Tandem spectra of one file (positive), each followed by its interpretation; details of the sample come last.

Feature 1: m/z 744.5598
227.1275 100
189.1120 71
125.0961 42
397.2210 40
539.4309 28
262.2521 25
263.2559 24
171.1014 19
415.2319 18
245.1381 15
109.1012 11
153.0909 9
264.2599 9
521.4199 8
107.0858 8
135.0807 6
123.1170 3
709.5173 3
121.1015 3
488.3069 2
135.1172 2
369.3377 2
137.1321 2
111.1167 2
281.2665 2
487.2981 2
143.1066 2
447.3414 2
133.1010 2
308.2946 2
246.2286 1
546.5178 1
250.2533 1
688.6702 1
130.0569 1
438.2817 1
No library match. No confident formula. By mass alone: 171.1014 C9H15O3+, 135.0807 C9H11O+, 125.0961 C8H13O+, 109.1012 C8H13+, 107.0858 C8H11+. tR 8.2 min.

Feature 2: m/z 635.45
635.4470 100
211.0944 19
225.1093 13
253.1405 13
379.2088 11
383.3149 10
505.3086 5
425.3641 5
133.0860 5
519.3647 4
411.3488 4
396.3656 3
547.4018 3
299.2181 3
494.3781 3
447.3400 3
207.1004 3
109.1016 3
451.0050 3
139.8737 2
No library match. No confident formula. By mass alone: 133.0860 C6H13O3+, 109.1016 C8H13+. Possible markers: 133.0860 (polyethylene glycol unit). tR 8.2 min.

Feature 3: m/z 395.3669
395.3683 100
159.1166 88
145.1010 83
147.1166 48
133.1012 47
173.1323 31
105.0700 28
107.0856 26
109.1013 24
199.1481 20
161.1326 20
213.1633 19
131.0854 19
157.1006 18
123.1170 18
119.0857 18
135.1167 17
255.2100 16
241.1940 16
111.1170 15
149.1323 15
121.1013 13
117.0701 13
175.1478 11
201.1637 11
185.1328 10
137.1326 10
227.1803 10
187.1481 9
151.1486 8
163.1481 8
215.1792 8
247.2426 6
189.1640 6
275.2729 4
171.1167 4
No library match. No confident formula. By mass alone: 173.1323 C13H17+, 163.1481 C12H19+, 161.1326 C12H17+, 159.1166 C12H15+, 157.1006 C12H13+, 151.1486 C11H19+, 149.1323 C11H17+, 147.1166 C11H15+, 145.1010 C11H13+, 137.1326 C10H17+, 135.1167 C10H15+, 133.1012 C10H13+, 131.0854 C10H11+, 123.1170 C9H15+, 121.1013 C9H13+, 119.0857 C9H11+, 117.0701 C9H9+, 111.1170 C8H15+, 109.1013 C8H13+, 107.0856 C8H11+, 105.0700 C8H9+. tR 8.2 min.

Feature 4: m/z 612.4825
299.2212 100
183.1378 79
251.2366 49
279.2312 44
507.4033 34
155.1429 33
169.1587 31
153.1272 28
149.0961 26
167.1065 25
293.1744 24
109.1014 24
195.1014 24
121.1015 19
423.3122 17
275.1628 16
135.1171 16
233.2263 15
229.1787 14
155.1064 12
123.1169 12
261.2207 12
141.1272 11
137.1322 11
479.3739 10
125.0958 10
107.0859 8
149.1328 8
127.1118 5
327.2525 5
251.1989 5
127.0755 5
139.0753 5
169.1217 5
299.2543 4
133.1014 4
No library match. No confident formula. By mass alone: 169.1587 C11H21O+, 155.1429 C10H19O+, 155.1064 C9H15O2+, 153.1272 C10H17O+, 149.1328 C11H17+, 149.0961 C10H13O+, 141.1272 C9H17O+, 137.1322 C10H17+, 135.1171 C10H15+, 125.0958 C8H13O+, 123.1169 C9H15+, 121.1015 C9H13+, 109.1014 C8H13+, 107.0859 C8H11+. tR 8.3 min.

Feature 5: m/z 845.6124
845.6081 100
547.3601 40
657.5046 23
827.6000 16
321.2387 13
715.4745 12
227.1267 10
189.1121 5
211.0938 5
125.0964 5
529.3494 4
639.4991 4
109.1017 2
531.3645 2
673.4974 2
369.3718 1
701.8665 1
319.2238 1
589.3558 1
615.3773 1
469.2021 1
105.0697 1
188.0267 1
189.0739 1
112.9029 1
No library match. No confident formula. By mass alone: 125.0964 C8H13O+, 109.1017 C8H13+. tR 8.3 min.

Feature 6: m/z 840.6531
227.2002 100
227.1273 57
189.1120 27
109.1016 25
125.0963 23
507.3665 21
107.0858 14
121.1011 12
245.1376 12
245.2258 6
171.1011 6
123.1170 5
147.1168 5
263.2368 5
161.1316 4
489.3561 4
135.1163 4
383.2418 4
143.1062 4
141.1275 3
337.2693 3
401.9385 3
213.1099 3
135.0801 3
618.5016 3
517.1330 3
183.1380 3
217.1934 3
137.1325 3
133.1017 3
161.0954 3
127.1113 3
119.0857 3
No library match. No confident formula. By mass alone: 147.1168 C11H15+, 125.0963 C8H13O+, 123.1170 C9H15+, 121.1011 C9H13+, 109.1016 C8H13+, 107.0858 C8H11+. tR 8.3 min.

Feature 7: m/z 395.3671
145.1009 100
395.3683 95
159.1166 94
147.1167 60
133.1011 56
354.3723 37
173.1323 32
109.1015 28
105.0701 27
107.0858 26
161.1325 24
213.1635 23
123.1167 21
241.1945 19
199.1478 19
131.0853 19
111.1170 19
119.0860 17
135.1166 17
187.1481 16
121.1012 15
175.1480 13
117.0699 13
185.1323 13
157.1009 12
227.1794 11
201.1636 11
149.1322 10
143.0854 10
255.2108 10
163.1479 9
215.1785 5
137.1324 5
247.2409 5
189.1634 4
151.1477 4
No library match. No confident formula. By mass alone: 173.1323 C13H17+, 163.1479 C12H19+, 161.1325 C12H17+, 159.1166 C12H15+, 157.1009 C12H13+, 149.1322 C11H17+, 147.1167 C11H15+, 145.1009 C11H13+, 143.0854 C11H11+, 137.1324 C10H17+, 135.1166 C10H15+, 133.1011 C10H13+, 131.0853 C10H11+, 123.1167 C9H15+, 121.1012 C9H13+, 119.0860 C9H11+, 117.0699 C9H9+, 111.1170 C8H15+, 109.1015 C8H13+, 107.0858 C8H11+, 105.0701 C8H9+. tR 8.3 min.

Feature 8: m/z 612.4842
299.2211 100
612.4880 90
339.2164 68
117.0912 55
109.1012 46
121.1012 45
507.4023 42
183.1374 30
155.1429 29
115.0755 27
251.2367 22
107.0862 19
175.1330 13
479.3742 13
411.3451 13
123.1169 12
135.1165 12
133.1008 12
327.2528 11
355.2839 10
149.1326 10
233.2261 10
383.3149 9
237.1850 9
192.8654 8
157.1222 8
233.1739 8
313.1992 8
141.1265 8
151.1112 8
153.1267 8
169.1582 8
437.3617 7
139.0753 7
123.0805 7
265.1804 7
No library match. No confident formula. By mass alone: 157.1222 C9H17O2+, 155.1429 C10H19O+, 149.1326 C11H17+, 135.1165 C10H15+, 133.1008 C10H13+, 123.1169 C9H15+, 123.0805 C8H11O+, 121.1012 C9H13+, 117.0912 C6H13O2+, 115.0755 C6H11O2+, 109.1012 C8H13+. tR 8.4 min.

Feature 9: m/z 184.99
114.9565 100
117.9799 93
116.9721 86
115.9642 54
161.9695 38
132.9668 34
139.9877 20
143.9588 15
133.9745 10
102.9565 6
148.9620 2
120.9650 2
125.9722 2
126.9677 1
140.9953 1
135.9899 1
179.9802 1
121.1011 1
Likely inorganic or metal-containing ion. tR 8.4 min.

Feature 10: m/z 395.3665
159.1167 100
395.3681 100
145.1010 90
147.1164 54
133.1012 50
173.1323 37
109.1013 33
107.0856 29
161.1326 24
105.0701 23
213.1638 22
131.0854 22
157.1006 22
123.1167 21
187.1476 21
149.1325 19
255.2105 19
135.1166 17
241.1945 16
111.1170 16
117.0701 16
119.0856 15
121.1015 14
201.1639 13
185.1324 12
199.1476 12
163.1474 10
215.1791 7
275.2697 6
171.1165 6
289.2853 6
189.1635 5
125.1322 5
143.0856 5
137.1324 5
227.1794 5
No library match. No confident formula. By mass alone: 173.1323 C13H17+, 171.1165 C13H15+, 163.1474 C12H19+, 161.1326 C12H17+, 159.1167 C12H15+, 157.1006 C12H13+, 149.1325 C11H17+, 147.1164 C11H15+, 145.1010 C11H13+, 135.1166 C10H15+, 133.1012 C10H13+, 131.0854 C10H11+, 125.1322 C9H17+, 123.1167 C9H15+, 121.1015 C9H13+, 119.0856 C9H11+, 117.0701 C9H9+, 111.1170 C8H15+, 109.1013 C8H13+, 107.0856 C8H11+, 105.0701 C8H9+. tR 8.4 min.

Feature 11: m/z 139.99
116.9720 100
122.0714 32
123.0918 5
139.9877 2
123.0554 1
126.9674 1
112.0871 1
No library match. No confident formula. tR 8.4 min.

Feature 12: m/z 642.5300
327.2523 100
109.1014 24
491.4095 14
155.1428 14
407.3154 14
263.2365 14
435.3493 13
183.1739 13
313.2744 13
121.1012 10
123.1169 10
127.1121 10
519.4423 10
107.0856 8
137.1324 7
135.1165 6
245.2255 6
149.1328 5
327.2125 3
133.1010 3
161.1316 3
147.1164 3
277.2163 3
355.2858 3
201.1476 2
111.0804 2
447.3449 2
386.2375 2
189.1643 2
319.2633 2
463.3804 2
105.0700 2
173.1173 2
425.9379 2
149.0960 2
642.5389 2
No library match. No confident formula. By mass alone: 155.1428 C10H19O+, 149.1328 C11H17+, 137.1324 C10H17+, 135.1165 C10H15+, 127.1121 C8H15O+, 123.1169 C9H15+, 121.1012 C9H13+, 109.1014 C8H13+, 107.0856 C8H11+. tR 8.4 min.

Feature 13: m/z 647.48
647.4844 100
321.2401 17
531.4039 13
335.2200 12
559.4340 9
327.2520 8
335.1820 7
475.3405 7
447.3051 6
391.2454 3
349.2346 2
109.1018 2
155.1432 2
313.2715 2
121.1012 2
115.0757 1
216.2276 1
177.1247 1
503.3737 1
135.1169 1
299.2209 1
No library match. No confident formula. By mass alone: 155.1432 C10H19O+, 135.1169 C10H15+, 121.1012 C9H13+, 115.0757 C6H11O2+, 109.1018 C8H13+. tR 8.4 min.

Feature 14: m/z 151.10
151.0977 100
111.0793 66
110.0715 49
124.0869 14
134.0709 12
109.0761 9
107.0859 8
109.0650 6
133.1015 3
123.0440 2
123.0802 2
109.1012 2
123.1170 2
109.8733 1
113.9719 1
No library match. No confident formula. By mass alone: 109.0650 C7H9O+, 107.0859 C8H11+. tR 8.4 min.

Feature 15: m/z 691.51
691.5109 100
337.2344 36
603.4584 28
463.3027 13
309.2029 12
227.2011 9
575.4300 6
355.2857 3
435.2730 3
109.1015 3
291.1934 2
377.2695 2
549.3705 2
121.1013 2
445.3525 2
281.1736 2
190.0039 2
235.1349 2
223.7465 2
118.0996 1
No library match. No confident formula. By mass alone: 121.1013 C9H13+, 109.1015 C8H13+. tR 8.4 min.

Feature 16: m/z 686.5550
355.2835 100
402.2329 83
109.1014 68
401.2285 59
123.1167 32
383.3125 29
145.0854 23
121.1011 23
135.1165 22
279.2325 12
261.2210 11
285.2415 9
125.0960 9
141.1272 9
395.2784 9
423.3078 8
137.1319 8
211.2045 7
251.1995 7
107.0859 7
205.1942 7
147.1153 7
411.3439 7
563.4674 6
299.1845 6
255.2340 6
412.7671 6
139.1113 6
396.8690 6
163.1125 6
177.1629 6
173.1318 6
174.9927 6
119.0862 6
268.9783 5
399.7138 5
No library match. No confident formula. By mass alone: 173.1318 C13H17+, 141.1272 C9H17O+, 137.1319 C10H17+, 135.1165 C10H15+, 125.0960 C8H13O+, 123.1167 C9H15+, 121.1011 C9H13+, 109.1014 C8H13+, 107.0859 C8H11+. tR 8.5 min.

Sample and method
Organisms in the study include: Homo sapiens, Felis catus
Instrument: qExactive
Method: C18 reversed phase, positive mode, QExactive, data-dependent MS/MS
Extract: 70% methanol swab extract
Study: Fermentation Festival Samples GNPS
Keywords: Fermentation
